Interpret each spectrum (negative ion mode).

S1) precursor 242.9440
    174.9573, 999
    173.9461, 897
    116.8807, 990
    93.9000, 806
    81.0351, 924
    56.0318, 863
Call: Reads as inorganic or metal-containing ion. The spectrum may be mixed. Observed at 87 s. CE 30.

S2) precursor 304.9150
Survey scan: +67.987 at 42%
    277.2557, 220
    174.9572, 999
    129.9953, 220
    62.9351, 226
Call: Reads as inorganic or metal-containing ion. Observed at 87 s. CE 30.

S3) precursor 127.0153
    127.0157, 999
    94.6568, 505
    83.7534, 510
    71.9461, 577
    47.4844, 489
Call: The ion is C4H3N2O3-. This scan alone may not settle the call. Much of the strong signal is not assigned to this ion. Observed at 89 s. CE 30.

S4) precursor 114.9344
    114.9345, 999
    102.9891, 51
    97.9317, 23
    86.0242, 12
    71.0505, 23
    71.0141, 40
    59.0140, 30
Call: Unassigned. Observed at 92 s. CE 30.

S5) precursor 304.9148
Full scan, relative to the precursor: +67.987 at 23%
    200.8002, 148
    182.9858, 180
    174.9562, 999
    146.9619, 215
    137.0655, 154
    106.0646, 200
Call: Reads as inorganic or metal-containing ion. Observed at 131 s. CE 30.

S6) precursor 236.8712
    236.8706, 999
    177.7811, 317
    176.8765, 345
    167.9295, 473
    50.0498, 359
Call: Reads as inorganic or metal-containing ion. Observed at 159 s. CE 30.

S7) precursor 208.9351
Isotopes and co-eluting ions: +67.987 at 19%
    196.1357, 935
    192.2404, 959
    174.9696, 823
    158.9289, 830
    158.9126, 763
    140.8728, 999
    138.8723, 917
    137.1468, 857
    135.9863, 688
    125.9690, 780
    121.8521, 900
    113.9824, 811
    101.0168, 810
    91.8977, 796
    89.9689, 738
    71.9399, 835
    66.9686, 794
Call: Reads as inorganic or metal-containing ion. Observed at 161 s. CE 30.

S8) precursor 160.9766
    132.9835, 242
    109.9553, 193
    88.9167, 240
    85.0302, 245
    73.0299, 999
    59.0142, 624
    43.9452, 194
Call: No confident match or formula. The spectrum may be mixed. Observed at 210 s. CE 30.

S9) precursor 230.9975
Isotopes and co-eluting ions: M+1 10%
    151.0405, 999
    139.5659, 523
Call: Precursor loses SO3 to 151.0405. Ion formula probably C8H7O6S-. Another ion of the same compound would help confirm this. Observed at 222 s. CE 30.

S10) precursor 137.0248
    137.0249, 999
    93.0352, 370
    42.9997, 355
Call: Precursor loses CO2 to 93.0352. Ion C7H5O3-, likely [M-H]- of C7H6O3; structure open. This scan alone may not settle the call. The spectrum may be mixed. Observed at 232 s. CE 30.
Candidates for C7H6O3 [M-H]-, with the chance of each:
Salicylic acid, O=C(O)c1ccccc1O 0.37
4-Hydroxybenzoic acid, O=C(O)c1ccc(O)cc1 0.06
3-hydroxybenzoic acid, O=C(O)c1cccc(O)c1 0.05
something else 0.52

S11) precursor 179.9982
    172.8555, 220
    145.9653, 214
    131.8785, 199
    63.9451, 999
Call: Ion C5H10NS3-, likely [M-H]- of C5H11NS3; structure open. Observed at 244 s. CE 30.
Candidates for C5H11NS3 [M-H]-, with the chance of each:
Thiocyclam, CN(C)C1CSSSC1 0.36
something else 0.64

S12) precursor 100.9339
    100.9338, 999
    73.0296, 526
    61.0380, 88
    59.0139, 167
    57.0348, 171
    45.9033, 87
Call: Unassigned. The spectrum may be mixed. Observed at 247 s. CE 30.

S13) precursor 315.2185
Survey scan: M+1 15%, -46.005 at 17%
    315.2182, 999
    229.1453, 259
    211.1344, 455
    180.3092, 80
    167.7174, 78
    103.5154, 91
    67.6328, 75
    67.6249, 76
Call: Ion formula probably C17H31O5-. This scan alone may not settle the call. Observed at 247 s. CE 30.

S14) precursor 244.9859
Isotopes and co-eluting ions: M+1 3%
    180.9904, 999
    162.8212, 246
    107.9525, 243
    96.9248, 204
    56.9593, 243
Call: Reads as inorganic or metal-containing ion. Observed at 253 s. CE 30.

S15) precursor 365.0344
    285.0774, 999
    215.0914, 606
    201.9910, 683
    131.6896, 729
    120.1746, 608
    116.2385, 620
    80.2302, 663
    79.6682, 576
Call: Precursor loses SO3 to 285.0774. Ion formula probably C16H13O8S-. Much of the strong signal is not assigned to this ion. Observed at 255 s. CE 30.

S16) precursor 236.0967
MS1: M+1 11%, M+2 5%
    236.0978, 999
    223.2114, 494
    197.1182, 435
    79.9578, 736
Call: Ion formula probably C9H18NO4S-. Observed at 257 s. CE 30.

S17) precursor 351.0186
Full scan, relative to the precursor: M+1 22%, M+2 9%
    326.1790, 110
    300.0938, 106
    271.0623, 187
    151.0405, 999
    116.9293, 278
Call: Precursor loses SO3 to 271.0623. Ion formula probably C15H11O8S-. Observed at 274 s. CE 30.

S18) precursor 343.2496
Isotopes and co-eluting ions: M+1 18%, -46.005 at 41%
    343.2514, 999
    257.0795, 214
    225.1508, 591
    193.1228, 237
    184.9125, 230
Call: The ion is C19H35O5-. Observed at 284 s. CE 30.

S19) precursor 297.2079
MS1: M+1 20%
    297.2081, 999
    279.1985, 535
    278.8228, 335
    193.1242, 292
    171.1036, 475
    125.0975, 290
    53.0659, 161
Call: Ion C17H29O4-, likely [M-H]- of C17H30O4; structure open. Observed at 291 s. CE 30.

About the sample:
MS platform: Thermo Orbitrap Exploris 120
Preparation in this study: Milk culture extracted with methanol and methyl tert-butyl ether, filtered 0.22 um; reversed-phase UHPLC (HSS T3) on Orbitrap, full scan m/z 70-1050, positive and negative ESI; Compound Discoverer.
Study design: Psychrophilic and thermophilic bacterial isolates from raw cow milk were re-inoculated into sterilized milk to profile their metabolites. The study asks how the two groups differ in metabolic signatures relevant to milk spoilage and safety. Each isolate has one run per ion mode.
Run details: material: sterilized milk culture; method: negative ion mode; group: thermophile; treatment: thermophilic isolate inoculated, 55 C for 48 hours; strain: isolate GR1
Data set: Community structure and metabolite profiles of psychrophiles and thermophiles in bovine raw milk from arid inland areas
